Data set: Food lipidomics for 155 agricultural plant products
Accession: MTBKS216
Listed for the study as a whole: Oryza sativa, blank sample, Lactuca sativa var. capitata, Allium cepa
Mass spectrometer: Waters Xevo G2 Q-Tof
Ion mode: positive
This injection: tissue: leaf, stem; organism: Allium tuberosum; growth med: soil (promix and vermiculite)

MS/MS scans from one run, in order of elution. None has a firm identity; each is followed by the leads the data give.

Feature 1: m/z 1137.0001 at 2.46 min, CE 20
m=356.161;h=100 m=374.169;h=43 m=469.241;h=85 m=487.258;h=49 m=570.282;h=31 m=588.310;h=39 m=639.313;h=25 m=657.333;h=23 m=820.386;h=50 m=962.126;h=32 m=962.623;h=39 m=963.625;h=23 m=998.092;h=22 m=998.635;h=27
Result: Likely multiply charged ion. This ion alone may not settle the call. The spectrum may be mixed.

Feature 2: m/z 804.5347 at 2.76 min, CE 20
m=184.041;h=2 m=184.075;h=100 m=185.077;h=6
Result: Best ion formula, uncertain: C42H79NO11P+.

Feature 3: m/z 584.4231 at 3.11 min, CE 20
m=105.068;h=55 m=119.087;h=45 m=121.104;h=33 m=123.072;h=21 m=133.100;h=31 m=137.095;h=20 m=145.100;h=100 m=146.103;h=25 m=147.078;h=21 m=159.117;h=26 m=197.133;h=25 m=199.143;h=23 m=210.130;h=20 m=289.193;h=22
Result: No confident formula. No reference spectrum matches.

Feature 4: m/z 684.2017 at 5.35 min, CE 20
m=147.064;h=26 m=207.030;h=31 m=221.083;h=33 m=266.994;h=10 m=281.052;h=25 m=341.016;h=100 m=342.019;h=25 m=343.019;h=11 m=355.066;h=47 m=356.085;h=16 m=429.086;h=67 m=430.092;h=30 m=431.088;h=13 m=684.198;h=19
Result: Likely siloxane background ion.

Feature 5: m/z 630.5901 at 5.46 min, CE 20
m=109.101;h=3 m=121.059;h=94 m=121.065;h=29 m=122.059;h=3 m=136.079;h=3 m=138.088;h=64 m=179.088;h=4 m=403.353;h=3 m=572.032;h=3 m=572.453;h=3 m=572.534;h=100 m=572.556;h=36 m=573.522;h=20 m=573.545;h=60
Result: Likely inorganic or metal-containing ion. A better scan would help confirm this.

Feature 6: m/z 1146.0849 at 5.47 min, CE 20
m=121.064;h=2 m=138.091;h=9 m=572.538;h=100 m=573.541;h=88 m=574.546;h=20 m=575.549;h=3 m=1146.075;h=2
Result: Best ion formula, uncertain: C76H139N2O4+. The selected precursor is its M+2 isotope peak.

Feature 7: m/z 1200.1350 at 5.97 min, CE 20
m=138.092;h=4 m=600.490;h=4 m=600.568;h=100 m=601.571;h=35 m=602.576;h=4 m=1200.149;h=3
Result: Best ion formula, uncertain: C80H147N2O4+. This ion alone may not settle the call. Much of the strong signal is not assigned to this ion.

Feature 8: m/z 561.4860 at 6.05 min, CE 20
m=123.047;h=2 m=139.029;h=7 m=139.038;h=36[C7H7O3+] m=140.040;h=4 m=153.017;h=1 m=153.053;h=2 m=155.033;h=13[C7H7O4+] m=155.042;h=10 m=165.054;h=8[C9H9O3+] m=165.063;h=1 m=221.109;h=2 m=543.477;h=5[C36H63O3+] m=544.486;h=2 m=561.483;h=100[C36H65O4+ (precursor)]
Result: Best ion formula, uncertain: C36H65O4+. Class: Organooxygen compounds.

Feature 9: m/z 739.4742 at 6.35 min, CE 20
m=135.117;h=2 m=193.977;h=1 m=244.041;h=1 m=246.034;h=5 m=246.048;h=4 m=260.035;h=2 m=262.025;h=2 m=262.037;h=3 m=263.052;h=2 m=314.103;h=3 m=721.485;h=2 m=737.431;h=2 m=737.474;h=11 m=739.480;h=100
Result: No confident formula. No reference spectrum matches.

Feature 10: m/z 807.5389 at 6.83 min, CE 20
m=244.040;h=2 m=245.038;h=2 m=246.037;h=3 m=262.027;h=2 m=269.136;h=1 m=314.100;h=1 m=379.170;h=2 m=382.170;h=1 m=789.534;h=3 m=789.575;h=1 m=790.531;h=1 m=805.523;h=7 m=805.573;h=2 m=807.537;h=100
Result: Precursor loses H2O to 789.534. No confident formula. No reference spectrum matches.

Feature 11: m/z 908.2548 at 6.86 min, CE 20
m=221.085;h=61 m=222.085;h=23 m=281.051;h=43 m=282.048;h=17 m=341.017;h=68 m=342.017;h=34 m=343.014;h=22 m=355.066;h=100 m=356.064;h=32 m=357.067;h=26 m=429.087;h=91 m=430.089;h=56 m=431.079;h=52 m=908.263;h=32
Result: Likely siloxane background ion.

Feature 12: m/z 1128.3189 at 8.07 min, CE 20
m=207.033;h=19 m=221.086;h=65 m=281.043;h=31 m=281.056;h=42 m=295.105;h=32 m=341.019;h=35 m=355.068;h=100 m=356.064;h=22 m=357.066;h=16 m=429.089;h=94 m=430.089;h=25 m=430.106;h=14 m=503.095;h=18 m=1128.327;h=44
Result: Likely siloxane background ion.
